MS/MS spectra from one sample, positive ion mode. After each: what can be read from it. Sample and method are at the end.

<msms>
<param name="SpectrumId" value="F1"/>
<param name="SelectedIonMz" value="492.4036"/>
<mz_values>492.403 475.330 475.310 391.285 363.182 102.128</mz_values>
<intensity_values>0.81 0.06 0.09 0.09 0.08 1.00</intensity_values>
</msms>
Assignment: Tentative composition C30H54NO4+. This scan alone may not settle the call. RT 225 s.
Peak assignments: m/z 391.285 C24H39O4+ (C6H15N lost) | m/z 492.403 C30H54NO4+ precursor

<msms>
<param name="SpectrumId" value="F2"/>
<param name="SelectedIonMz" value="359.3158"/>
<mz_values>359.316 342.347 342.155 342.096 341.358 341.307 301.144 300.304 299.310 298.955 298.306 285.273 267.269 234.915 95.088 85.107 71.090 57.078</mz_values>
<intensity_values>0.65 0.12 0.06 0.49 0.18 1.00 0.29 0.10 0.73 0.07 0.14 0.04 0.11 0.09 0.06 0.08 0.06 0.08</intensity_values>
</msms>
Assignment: Ion C21H43O4+, likely [M+H]+ of C21H42O4; structure open. RT 221 s.

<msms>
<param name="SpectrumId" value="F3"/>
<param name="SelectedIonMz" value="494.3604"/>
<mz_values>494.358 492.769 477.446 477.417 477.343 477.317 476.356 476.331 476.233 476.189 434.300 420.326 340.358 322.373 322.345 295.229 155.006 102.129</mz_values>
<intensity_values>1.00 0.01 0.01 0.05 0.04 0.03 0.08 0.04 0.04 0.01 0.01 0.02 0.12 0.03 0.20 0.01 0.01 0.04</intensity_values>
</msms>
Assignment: Composition C25H53NO6P+; not identified further. This scan alone may not settle the call. RT 233 s.

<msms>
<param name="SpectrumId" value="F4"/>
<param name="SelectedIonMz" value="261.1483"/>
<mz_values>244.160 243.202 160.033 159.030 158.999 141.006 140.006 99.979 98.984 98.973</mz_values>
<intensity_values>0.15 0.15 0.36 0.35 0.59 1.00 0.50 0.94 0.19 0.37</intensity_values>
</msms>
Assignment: Tentative composition C16H21O3+. Another ion of the same compound would help confirm this. RT 205 s.

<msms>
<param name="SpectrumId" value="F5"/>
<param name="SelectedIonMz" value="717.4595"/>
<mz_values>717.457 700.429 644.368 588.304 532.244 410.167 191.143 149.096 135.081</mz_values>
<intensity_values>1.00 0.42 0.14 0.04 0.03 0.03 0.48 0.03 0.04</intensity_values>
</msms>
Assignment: [M+NH4]+ of C42H57N3O6; best candidate, uncertain: Antioxidant TH-1790, Cc1cc(C(C)(C)C)c(O)c(C)c1Cn1c(=O)n(Cc2c(C)cc(C(C)(C)C)c(O)c2C)c(=O)n(Cc2c(C)cc(C(C)(C)C)c(O)c2C)c1=O. Class: Benzene and substituted derivatives. RT 230 s.
Peak assignments: m/z 135.081 C9H11O+ | m/z 149.096 C10H13O+ | m/z 191.143 C13H19O+ | m/z 532.244 C30H34N3O6+ (C12H27N lost) | m/z 588.304 C34H42N3O6+ (C8H19N lost) | m/z 644.368 C38H50N3O6+ (C4H11N lost) | m/z 700.429 C42H58N3O6+ (NH3 lost) | m/z 717.457 C42H61N4O6+ precursor
Candidates for C42H57N3O6 [M+NH4]+, with the chance of each: Antioxidant TH-1790, Cc1cc(C(C)(C)C)c(O)c(C)c1Cn1c(=O)n(Cc2c(C)cc(C(C)(C)C)c(O)c2C)c(=O)n(Cc2c(C)cc(C(C)(C)C)c(O)c2C)c1=O: 0.65 | other: 0.35

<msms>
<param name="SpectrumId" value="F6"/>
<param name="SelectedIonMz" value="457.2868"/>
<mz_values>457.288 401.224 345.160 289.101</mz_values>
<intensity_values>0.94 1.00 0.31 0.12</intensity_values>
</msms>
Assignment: Ion C28H42O3P+, likely [M+H]+ of C28H41O3P; structure open. RT 226 s.
Peak assignments: m/z 345.160 C20H26O3P+ (C8H16 lost) | m/z 401.224 C24H34O3P+ (C4H8 lost) | m/z 457.288 C28H42O3P+ precursor
Candidates for C28H41O3P [M+H]+, with the chance of each: CC(C)(C)c1cc(C(C)(C)C)c2op(O)oc3c(C(C)(C)C)cc(C(C)(C)C)cc3c2c1: 0.27 | other: 0.73

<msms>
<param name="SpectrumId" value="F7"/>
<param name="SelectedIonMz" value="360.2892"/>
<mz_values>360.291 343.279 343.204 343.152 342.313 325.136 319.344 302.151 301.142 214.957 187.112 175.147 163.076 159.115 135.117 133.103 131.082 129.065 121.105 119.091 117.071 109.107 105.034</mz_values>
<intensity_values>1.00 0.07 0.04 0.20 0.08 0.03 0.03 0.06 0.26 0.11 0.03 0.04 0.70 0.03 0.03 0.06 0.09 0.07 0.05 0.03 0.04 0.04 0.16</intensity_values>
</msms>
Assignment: Tentative composition C23H38NO2+. RT 229 s.
Peak assignments: m/z 105.034 C7H5O+ | m/z 117.071 C9H9+ | m/z 135.117 C10H15+ | m/z 163.076 C10H11O2+ (C13H27N lost) | m/z 175.147 C13H19+ (C10H19NO2 lost) | m/z 187.112 C13H15O+ (C10H23NO lost) | m/z 360.291 C23H38NO2+ precursor

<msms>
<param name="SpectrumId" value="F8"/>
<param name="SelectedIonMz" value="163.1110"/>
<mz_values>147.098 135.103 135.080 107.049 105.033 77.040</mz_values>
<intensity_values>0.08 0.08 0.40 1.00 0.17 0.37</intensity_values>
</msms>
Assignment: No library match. Candidate ion formulas, none certain: C11H15O+ (score 0.70, explains 78%). If C11H15O+: fragments: 135.080 C9H11O+, 107.049 C7H7O+, 105.033 C7H5O+, 77.040 C6H5+. Neutral losses: C2H4 to 135.080, C4H8 to 107.049. RT 203 s.

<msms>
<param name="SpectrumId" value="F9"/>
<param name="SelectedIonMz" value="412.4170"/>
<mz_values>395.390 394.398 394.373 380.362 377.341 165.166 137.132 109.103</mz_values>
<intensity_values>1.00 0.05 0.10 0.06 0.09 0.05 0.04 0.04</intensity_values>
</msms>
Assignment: Tentative composition C26H54NO2+. This scan alone may not settle the call. RT 235 s.
Peak assignments: m/z 137.132 C10H17+ | m/z 395.390 C26H51O2+ (NH3 lost)

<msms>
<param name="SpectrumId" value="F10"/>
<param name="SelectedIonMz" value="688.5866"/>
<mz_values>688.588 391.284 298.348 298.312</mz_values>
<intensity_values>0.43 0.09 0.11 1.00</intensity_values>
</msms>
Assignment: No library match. Candidate ion formulas, none certain: C43H78NO5+ (score 0.83, explains 74%). If C43H78NO5+: main product ions: 391.284 C24H39O4+, 298.348 C20H44N+, 298.312 C19H40NO+. RT 217 s.

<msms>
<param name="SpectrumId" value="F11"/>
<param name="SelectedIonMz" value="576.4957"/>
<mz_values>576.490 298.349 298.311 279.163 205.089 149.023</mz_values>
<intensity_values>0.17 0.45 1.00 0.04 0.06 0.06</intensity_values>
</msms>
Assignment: Tentative composition C36H66NO4+. This scan alone may not settle the call. RT 227 s.
Peak assignments: m/z 149.023 C8H5O3+ | m/z 298.311 C19H40NO+ | m/z 298.349 C20H44N+

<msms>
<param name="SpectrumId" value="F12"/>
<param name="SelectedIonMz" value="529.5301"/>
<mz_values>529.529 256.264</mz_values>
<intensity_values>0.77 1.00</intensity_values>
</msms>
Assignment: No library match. Candidate ion formulas, none certain: C32H69N2O3+ (score 0.64, explains 68%). If right, neutral C32H68N2O3, [M+H]+. RT 210 s.

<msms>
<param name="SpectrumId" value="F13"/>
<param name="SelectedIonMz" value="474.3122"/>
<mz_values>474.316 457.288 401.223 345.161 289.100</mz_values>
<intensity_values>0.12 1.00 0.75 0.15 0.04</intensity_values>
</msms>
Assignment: Tentative composition C28H45NO3P+. Another ion of the same compound would help confirm this. RT 226 s.
Peak assignments: m/z 289.100 C16H18O3P+ (C12H27N lost) | m/z 345.161 C20H26O3P+ (C8H19N lost) | m/z 401.223 C24H34O3P+ (C4H11N lost) | m/z 457.288 C28H42O3P+ (NH3 lost) | m/z 474.316 C28H45NO3P+ precursor

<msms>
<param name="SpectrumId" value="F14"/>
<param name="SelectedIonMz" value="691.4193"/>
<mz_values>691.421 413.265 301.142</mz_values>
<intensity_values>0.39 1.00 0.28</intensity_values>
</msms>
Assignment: Tentative composition C40H60NaO8+. RT 228 s.
Peak assignments: m/z 413.265 C24H38NaO4+ | m/z 691.421 C40H60NaO8+ precursor

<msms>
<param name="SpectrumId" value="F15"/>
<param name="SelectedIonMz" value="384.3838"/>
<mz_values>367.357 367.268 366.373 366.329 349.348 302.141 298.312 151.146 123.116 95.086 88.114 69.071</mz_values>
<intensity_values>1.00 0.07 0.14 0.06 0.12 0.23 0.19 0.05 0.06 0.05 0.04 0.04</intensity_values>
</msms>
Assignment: Tentative composition C24H50NO2+. This scan alone may not settle the call. RT 211 s.
Peak assignments: m/z 95.086 C7H11+ | m/z 123.116 C9H15+ | m/z 298.312 C19H40NO+ (C5H10O lost) | m/z 349.348 C24H45O+ (H2O + NH3 lost) | m/z 366.373 C24H48NO+ (H2O lost) | m/z 367.357 C24H47O2+ (NH3 lost)
Candidates for C24H49NO2 [M+H]+, with the chance of each: NAE 22:0, CCCCCCCCCCCCCCCCCCCCCC(=O)NCCO: 0.11 | 24-hydroxytetracosanamide, NC(=O)CCCCCCCCCCCCCCCCCCCCCCCO: 0.04 | other: 0.85

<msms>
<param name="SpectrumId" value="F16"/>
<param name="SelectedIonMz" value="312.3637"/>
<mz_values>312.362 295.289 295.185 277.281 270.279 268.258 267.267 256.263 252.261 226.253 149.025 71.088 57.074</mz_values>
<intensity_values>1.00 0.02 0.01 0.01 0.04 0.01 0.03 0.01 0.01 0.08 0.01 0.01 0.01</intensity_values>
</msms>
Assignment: Tentative composition C21H46N+. RT 214 s.

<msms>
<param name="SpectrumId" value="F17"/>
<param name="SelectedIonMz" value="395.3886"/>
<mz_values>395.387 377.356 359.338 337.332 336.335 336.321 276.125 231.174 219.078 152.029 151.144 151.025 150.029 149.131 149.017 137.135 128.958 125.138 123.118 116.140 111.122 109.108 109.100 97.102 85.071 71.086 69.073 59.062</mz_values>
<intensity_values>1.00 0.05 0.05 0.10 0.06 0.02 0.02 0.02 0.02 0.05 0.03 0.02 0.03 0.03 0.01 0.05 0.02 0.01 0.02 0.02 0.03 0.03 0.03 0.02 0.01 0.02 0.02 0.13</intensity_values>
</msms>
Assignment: Tentative composition C26H51O2+. This scan alone may not settle the call. RT 229 s.

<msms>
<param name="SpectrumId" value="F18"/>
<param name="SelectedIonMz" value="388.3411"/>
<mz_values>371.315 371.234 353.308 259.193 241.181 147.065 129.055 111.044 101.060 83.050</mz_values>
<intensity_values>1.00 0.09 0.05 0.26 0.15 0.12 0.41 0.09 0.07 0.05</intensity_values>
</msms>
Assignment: Likely Di(2-ethylhexyl) adipate, CCCCC(CC)COC(=O)CCCCC(=O)OCC(CC)CCCC (C22H42O4, [M+NH4]+). Class: Fatty Acyls. RT 204 s.
Peak assignments: m/z 83.050 C5H7O+ | m/z 101.060 C5H9O2+ | m/z 111.044 C6H7O2+ | m/z 129.055 C6H9O3+ | m/z 147.065 C6H11O4+ | m/z 371.315 C22H43O4+ (NH3 lost)
Candidates for C22H42O4 [M+NH4]+, with the chance of each: Di(2-ethylhexyl) adipate, CCCCC(CC)COC(=O)CCCCC(=O)OCC(CC)CCCC: 0.84 | Dioctyl adipate, CCCCCCCCOC(=O)CCCCC(=O)OCCCCCCCC: 0.07 | other: 0.09

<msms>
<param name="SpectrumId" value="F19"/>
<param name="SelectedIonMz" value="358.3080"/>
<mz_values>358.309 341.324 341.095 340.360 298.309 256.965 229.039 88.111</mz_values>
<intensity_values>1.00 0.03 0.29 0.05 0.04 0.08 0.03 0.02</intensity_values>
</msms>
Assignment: Tentative composition C22H41NNaO+. Another ion of the same compound would help confirm this. RT 232 s.

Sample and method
Source: Mus musculus
Sample: material: dorsal root ganglia; strain: C57BL/6; time: 16 weeks of age; treatment: high-fat diet
Project: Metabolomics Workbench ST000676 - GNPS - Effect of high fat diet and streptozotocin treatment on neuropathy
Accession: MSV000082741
